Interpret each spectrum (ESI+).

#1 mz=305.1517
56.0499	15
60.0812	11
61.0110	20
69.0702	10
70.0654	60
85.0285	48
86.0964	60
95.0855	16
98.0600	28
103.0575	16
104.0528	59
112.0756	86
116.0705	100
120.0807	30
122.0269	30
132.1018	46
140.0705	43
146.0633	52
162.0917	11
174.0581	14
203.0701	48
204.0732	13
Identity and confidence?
Ranked ion formulas (unconfirmed): C13H25N2O4S+ (score 0.69, explains 91%). The first would be C13H24N2O4S as [M+H]+. If C13H25N2O4S+: peaks explained: 174.0581 C7H12NO2S+, 162.0917 C10H12NO+, 146.0633 C6H12NOS+, 140.0705 C7H10NO2+, 132.1018 C6H14NO2+, 122.0269 C3H8NO2S+, 120.0807 C8H10N+, 116.0705 C5H10NO2+, 112.0756 C6H10NO+, 104.0528 C4H10NS+, 103.0575 C5H11S+, 98.0600 C5H8NO+, 95.0855 C7H11+, 86.0964 C5H12N+, 85.0285 C4H5O2+, 70.0654 C4H8N+, 69.0702 C5H9+, 61.0110 C2H5S+, 60.0812 C3H10N+, 56.0499 C3H6N+. Elutes at 186 s.

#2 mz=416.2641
60.0811	8	C3H10N+
71.0858	13	C5H11+
85.0284	25	C4H5O2+
99.0804	17	C6H11O+
117.0699	5	C9H9+
119.0854	5	C9H11+
120.0808	10	C8H10N+
121.0841	4
138.0912	17	C8H12NO+
141.0182	7	C6H5O4+
145.0647	5	C10H9O+
159.1168	100	C12H15+
160.1201	9
166.0862	7	C9H12NO2+
184.0604	45	C8H10NO4+
184.0963	13	C9H14NO3+
187.0753	6	C12H11O2+
199.1115	7	C14H15O+
205.0852	5	C12H13O3+
205.1219	7	C13H17O2+
363.1436	26
416.2645	54	C21H38NO7+ (precursor)
Which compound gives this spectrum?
A weak lead: CAR 14:2;O3, C21H37NO7, [M+H]+. A better scan would help confirm this. (p = 0.52). Elutes at 187 s.

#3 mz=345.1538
60.0812	19
74.0966	15
81.0700	15	C6H9+
85.0285	100	C4H5O2+
86.0318	8
93.0697	9	C7H9+
95.0855	13	C7H11+
105.0699	7	C8H9+
107.0855	9	C8H11+
109.1011	12	C8H13+
119.0854	7	C9H11+
121.1009	12	C9H13+
123.1166	12	C9H15+
133.1011	21	C10H13+
139.1116	13	C9H15O+
141.0182	11	C6H5O4+
151.1117	20	C10H15O+
162.1123	7
166.0860	7
169.0414	26
169.1222	7	C10H17O2+
203.1273	16	C10H19O4+
Best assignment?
Likely formula C16H24O8 ([M+H]+, ion C16H25O8+). A better scan would help confirm this. (p = 0.79). Elutes at 188 s.

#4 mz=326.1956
55.0547	3
59.0496	40	C3H7O+
60.0812	16	C3H10N+
67.0545	5	C5H7+
77.0598	2
81.0700	4
85.0285	33	C4H5O2+
93.0698	6	C7H9+
95.0855	28	C7H11+
105.0697	3
109.0448	4
117.0545	60	C5H9O3+
123.0803	100	C8H11O+
124.0837	4
144.1018	7	C7H14NO2+
145.0495	7	C6H9O4+
165.0909	7	C10H13O2+
169.0411	3
175.0965	3
183.1015	19	C10H15O3+
291.1281	5
326.1958	83	C17H28NO5+ (precursor)
Best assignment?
A weak lead: CAR 10:3;O, C17H27NO5, [M+H]+. (p = 0.56). Elutes at 188 s.

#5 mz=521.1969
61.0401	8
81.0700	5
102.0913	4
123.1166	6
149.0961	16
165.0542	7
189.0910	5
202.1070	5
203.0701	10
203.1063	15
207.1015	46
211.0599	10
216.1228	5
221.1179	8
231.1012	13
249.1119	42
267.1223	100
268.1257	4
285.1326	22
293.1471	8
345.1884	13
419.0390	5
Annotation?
Ranked ion formulas (unconfirmed): C21H33N2O13+ (score 0.83, explains 97%). If C21H33N2O13+: fragments: 285.1326 C14H21O6+, 267.1223 C14H19O5+, 249.1119 C14H17O4+, 231.1012 C14H15O3+, 221.1179 C13H17O3+, 216.1228 C10H18NO4+, 211.0599 C10H11O5+, 207.1015 C12H15O3+, 203.1063 C13H15O2+, 203.0701 C12H11O3+, 202.1070 C9H16NO4+, 189.0910 C12H13O2+, 165.0542 C9H9O3+, 149.0961 C10H13O+, 123.1166 C9H15+, 102.0913 C5H12NO+, 81.0700 C6H9+. Elutes at 188 s.

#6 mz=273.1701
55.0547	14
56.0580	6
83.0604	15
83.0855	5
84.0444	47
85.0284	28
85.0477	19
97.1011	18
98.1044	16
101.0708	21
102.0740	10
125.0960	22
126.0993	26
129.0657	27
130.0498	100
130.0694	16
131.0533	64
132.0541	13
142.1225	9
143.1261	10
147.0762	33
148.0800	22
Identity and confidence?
Tentative composition C14H25O5+. A better scan would help confirm this. Much of the strong signal is not assigned to this ion. Elutes at 189 s.

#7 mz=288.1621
83.0856	22	C6H11+
84.0808	100	C5H10N+
85.0285	40	C4H5O2+
91.0541	24	C7H7+
93.0699	23	C7H9+
95.0490	25	C6H7O+
105.0698	23	C8H9+
107.0855	32	C8H11+
117.0699	23	C9H9+
131.0855	24	C10H11+
133.0648	26	C9H9O+
133.1011	83	C10H13+
135.0803	40	C9H11O+
147.1168	53	C11H15+
151.1117	41	C10H15O+
157.1011	25	C12H13+
175.1117	66	C12H15O+
182.1539	55	C11H20NO+
193.1223	96	C12H17O2+ (loss of C2H9NOS)
211.1328	37	C12H19O3+ (loss of C2H7NS)
271.1358	78	C14H23O3S+ (loss of NH3)
288.1611	23	C14H26NO3S+ (precursor)
What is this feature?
Tentative composition C14H26NO3S+. A better scan would help confirm this. (p = 0.79). Elutes at 189 s.

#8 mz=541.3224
55.0547	6	C4H7+
67.0545	2
69.0337	2
83.0604	9	C4H7N2+
83.0855	3
84.0444	27	C4H6NO+
97.1011	14	C7H13+
101.0709	24	C4H9N2O+
107.0853	1
125.0960	33	C8H13O+
129.0657	39	C5H9N2O2+
130.0498	100	C5H8NO3+
131.0532	2
142.1226	14	C8H16NO+
145.0607	1
147.0763	46	C5H11N2O3+
173.0556	2
225.1594	2
253.1544	4
254.1382	12	C13H20NO4+
271.1647	45	C13H23N2O4+
272.1677	3
Annotation?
Tentative composition C26H45N4O8+. Likely class: Carboxylic acids and derivatives. (p = 0.85). Elutes at 189 s.

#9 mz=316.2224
55.0547	6	C4H7+
81.0699	3
83.0604	8	C4H7N2+
83.0855	4	C6H11+
84.0444	28	C4H6NO+
84.0808	14	C5H10N+
85.0285	3
85.1012	4
97.1011	13	C7H13+
101.0709	23	C4H9N2O+
123.1168	3
125.0960	30	C8H13O+
129.0657	39	C5H9N2O2+
130.0498	100	C5H8NO3+
142.1226	13	C8H16NO+
147.0763	44	C5H11N2O3+
149.0598	10	C9H9O2+
170.0447	8	C7H8NO4+
212.1642	3
254.1383	12
271.1647	31	C13H23N2O4+ (loss of C2H7N)
297.2168	6
Best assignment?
Likely formula C15H26N2O4 ([M+NH4]+, ion C15H30N3O4+). Likely class: Carboxylic acids and derivatives. (p = 0.77). Elutes at 190 s.

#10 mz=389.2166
69.0701	4	C5H9+
81.0700	8	C6H9+
83.0856	5	C6H11+
85.0283	7	C4H5O2+
93.0698	5	C7H9+
95.0855	18	C7H11+
97.1011	4
99.0804	13	C6H11O+
107.0855	21	C8H11+
109.1012	5	C8H13+
121.1011	37	C9H13+
125.0959	7	C8H13O+
135.1167	10	C10H15+
137.1325	4	C10H17+
141.0181	4
145.0495	6	C6H9O4+
149.1327	5	C11H17+
177.1637	100	C13H21+
178.1671	6
195.1742	13	C13H23O+
213.1848	15	C13H25O2+
389.2145	6	C19H33O8+ (precursor)
What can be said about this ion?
Likely formula C19H32O8 ([M+H]+, ion C19H33O8+). (p = 0.86). Elutes at 190 s.

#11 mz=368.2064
60.0812	26	C3H10N+
70.0654	15	C4H8N+
85.0285	100	C4H5O2+
91.0542	9	C7H7+
105.0698	13	C8H9+
107.0490	12	C7H7O+
119.0854	37	C9H11+
129.0698	5	C10H9+
133.1010	8	C10H13+
143.0854	8	C11H11+
144.1016	8	C7H14NO2+
145.0647	6	C10H9O+
147.0803	20	C10H11O+
157.0496	5	C7H9O4+
161.0960	23	C11H13O+
165.0909	5	C10H13O2+
171.0804	9	C12H11O+
189.0909	25	C12H13O2+
193.1198	43
199.0211	7
207.1014	4	C12H15O3+
368.2068	100	C19H30NO6+ (precursor)
Identity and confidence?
A weak lead: CAR 12:4;O2, C19H29NO6, [M+H]+. (p = 0.51). Elutes at 191 s.

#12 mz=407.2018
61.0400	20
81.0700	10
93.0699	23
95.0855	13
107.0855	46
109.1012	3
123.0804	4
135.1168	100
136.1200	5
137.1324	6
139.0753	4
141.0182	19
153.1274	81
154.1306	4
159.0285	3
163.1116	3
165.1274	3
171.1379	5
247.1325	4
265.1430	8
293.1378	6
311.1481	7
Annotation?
Ranked ion formulas (unconfirmed): C17H31N2O9+ (score 0.70, explains 94%). If C17H31N2O9+: fragment formulas: 311.1481 C16H23O6+, 293.1378 C16H21O5+, 265.1430 C15H21O4+, 171.1379 C10H19O2+, 153.1274 C10H17O+, 141.0182 C6H5O4+, 137.1324 C10H17+, 135.1168 C10H15+, 107.0855 C8H11+, 95.0855 C7H11+, 93.0699 C7H9+, 81.0700 C6H9+. Elutes at 192 s.

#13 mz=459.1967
61.0400	100
114.0661	7
117.0699	4
141.0181	7	C6H5O4+
147.0804	14	C10H11O+
151.0756	2
159.0285	1
159.1168	69	C12H15+
160.1199	4
163.0752	16	C10H11O2+
177.0911	2
183.1172	1
187.1117	8	C13H15O+
201.1270	2
205.1223	61	C13H17O2+
206.1260	3
223.0962	3
231.1372	1
249.1485	1
299.1277	1
317.1393	2
447.3456	3
Identity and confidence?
Tentative composition C20H31N2O10+. This ion alone may not settle the call. (p = 0.85). Elutes at 192 s.

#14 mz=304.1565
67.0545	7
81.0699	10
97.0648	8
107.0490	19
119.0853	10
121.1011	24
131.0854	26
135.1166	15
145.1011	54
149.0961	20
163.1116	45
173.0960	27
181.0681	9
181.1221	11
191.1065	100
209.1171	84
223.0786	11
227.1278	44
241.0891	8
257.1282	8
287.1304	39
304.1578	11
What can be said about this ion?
Mass differences fit NH3 to 287.1304. Ranked ion formulas (unconfirmed): C14H26NO4S+ (score 0.82, explains 94%). If C14H26NO4S+: main product ions: 287.1304 C14H23O4S+, 241.0891 C12H17O3S+, 227.1278 C12H19O4+, 223.0786 C12H15O2S+, 209.1171 C12H17O3+, 191.1065 C12H15O2+, 181.1221 C11H17O2+, 173.0960 C12H13O+, 163.1116 C11H15O+, 149.0961 C10H13O+, 145.1011 C11H13+, 135.1166 C10H15+, 131.0854 C10H11+, 121.1011 C9H13+, 119.0853 C9H11+, 107.0490 C7H7O+, 97.0648 C6H9O+, 81.0699 C6H9+, 67.0545 C5H7+. Elutes at 193 s.

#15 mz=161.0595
57.0703	2
72.0810	2
76.0396	1
79.0544	6	C6H7+ (loss of C4H2O2)
91.0542	2
95.0491	1
98.0236	1
98.0599	1
103.0540	6	C8H7+ (loss of C2H2O2)
105.0334	1
105.0698	10	C8H9+ (loss of C2O2)
117.0698	1
118.0412	7
119.0852	2
132.9695	4
133.0647	91	C9H9O+ (loss of CO)
133.1011	2
134.0682	4
139.0294	1
142.0864	2
150.9805	2
161.0597	100	C10H9O2+ (precursor)
Identity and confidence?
Likely formula C10H10O3 ([M+H-H2O]+, ion C10H9O2+). (p = 0.80). Elutes at 193 s.
Candidates for C10H10O3 [M+H-H2O]+, with the chance of each: 3-Methoxycinnamic acid, COc1cccc(C=CC(=O)O)c1, p=10% | other, p=90%

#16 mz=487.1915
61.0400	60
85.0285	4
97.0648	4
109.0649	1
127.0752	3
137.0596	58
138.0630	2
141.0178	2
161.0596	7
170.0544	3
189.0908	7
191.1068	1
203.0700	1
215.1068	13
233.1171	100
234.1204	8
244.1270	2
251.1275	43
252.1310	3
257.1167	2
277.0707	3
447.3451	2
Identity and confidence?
Ranked ion formulas (unconfirmed): C21H31N2O11+ (score 0.48, explains 93%). Elutes at 194 s.

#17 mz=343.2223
60.0812	19	C3H10N+
71.0495	6	C4H7O+
81.0699	10	C6H9+
85.0284	100	C4H5O2+
93.0697	5	C7H9+
95.0854	7	C7H11+
103.0387	4
105.0336	4
112.1120	4	C7H14N+
119.0855	4
121.1012	6	C9H13+
123.1168	12	C9H15+
130.0498	6	C5H8NO3+
135.1165	4	C10H15+
140.1063	4
144.1017	8	C7H14NO2+
147.1166	4	C11H15+
163.0755	6	C10H11O2+
163.1116	6	C11H15O+
181.1221	4	C11H17O2+
200.1276	6	C10H18NO3+
343.2231	91	C17H31N2O5+ (precursor)
What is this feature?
Likely formula C17H30N2O5 ([M+H]+, ion C17H31N2O5+). (p = 0.80). Elutes at 194 s.

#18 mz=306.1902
79.0544	7	C6H7+
81.0699	12	C6H9+
83.0857	7	C6H11+
85.0285	7	C4H5O2+
95.0855	10	C7H11+
107.0855	7	C8H11+
114.0660	18
120.0809	10
137.0600	10	C8H9O2+
147.1163	10	C11H15+
151.0754	34	C9H11O2+
175.1117	9	C12H15O+
180.1021	7
191.1062	15	C12H15O2+
193.1221	26	C12H17O2+
207.1380	9	C13H19O2+ (loss of CH9NO4)
211.1328	100	C12H19O3+ (loss of C2H9NO3)
217.1223	9	C14H17O2+ (loss of H11NO4)
235.1328	20	C14H19O3+ (loss of H9NO3)
253.1431	36	C14H21O4+ (loss of 2 H2O + NH3)
271.1529	58	C14H23O5+ (loss of H2O + NH3)
288.1255	7
Identity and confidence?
Tentative composition C14H28NO6+. (p = 0.56). Elutes at 196 s.

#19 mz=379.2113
69.0701	22	C5H9+
97.0647	17	C6H9O+
107.0854	26	C8H11+
109.0646	17	C7H9O+
109.1011	100	C8H13+
121.0647	29	C8H9O+
121.1010	12	C9H13+
123.0803	13	C8H11O+
123.1167	17	C9H15+
127.1117	29	C8H15O+
133.1011	20	C10H13+
141.1273	21	C9H17O+
151.1118	25	C10H15O+
167.1066	13	C10H15O2+
169.1221	84	C10H17O2+
185.1173	13	C10H17O3+
187.1328	45	C10H19O3+
267.1738	58	C19H23O+
285.1839	24	C19H25O2+ (loss of C2H6O4)
331.1904	20	C20H27O4+ (loss of CH4O2)
362.1963	27
379.2116	74	C21H31O6+ (precursor)
Annotation?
Likely formula C21H30O6 ([M+H]+, ion C21H31O6+). (p = 0.74). Elutes at 198 s.

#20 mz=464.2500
61.0400	10
81.0699	6	C6H9+
85.0285	20	C4H5O2+
95.0854	6	C7H11+
113.0231	8	C5H5O3+
121.0649	8	C8H9O+
133.0648	6	C9H9O+
133.1011	9	C10H13+
141.0178	9	C6H5O4+
149.1326	20	C11H17+
171.1169	12	C13H15+
173.1324	8	C13H17+
189.1273	8	C13H17O+
189.1635	12	C14H21+
217.1225	46	C14H17O2+
217.1573	13
235.1336	21	C14H19O3+
235.1692	62	C15H23O2+
253.1793	16	C15H25O3+
271.0597	100
271.1539	6	C14H23O5+
272.0634	11
Annotation?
Tentative composition C21H38NO10+. This ion alone may not settle the call. (p = 0.66). Elutes at 198 s.

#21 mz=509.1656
61.0399	2
85.0284	5	C4H5O2+
113.0232	3
131.0337	3
141.0183	4	C6H5O4+
147.0439	2
153.0182	5	C7H5O4+
171.0285	2
215.1435	2
233.1535	100	C15H21O2+
234.1570	27
251.1643	4	C15H23O3+
271.0596	19	C15H11O5+
272.0630	29
273.0753	25	C15H13O5+
274.0787	2
333.1304	65	C16H22NaO6+
334.1338	5
409.1862	4
410.1890	2
427.1961	7
428.2001	4
What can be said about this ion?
Tentative composition C22H30NaO12+. (p = 0.51). Elutes at 199 s.

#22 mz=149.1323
55.0183	4
67.0545	10	C5H7+ (loss of C6H10)
69.0702	8	C5H9+ (loss of C6H8)
79.0544	29	C6H7+ (loss of C5H10)
81.0700	32	C6H9+ (loss of C5H8)
86.0601	69
91.0541	11	C7H7+ (loss of C4H10)
93.0699	70	C7H9+ (loss of C4H8)
94.0651	6
95.0490	6
95.0854	4
105.0334	100
105.0697	14	C8H9+ (loss of C3H8)
107.0854	57	C8H11+ (loss of C3H6)
108.0442	4
121.0283	31
121.0648	10
121.1011	31	C9H13+ (loss of C2H4)
122.0192	7
126.0549	8
131.0854	6
149.1325	78	C11H17+ (precursor)
What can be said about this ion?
The ion is C11H17+. (p = 1.00). Elutes at 200 s.

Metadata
Species: Homo sapiens
MS platform: Q Exactive
Preparation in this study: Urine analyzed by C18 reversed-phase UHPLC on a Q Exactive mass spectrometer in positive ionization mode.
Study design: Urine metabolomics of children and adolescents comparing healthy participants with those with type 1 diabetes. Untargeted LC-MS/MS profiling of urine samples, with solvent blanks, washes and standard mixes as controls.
Sample: method: C18 RP-UHPLC positive mode, Q Exactive; clinical group: healthy; material: urine
Study: SEED Grants - - Urine
Keywords: GNPS, Urine, SEED Grants, Metabolomics
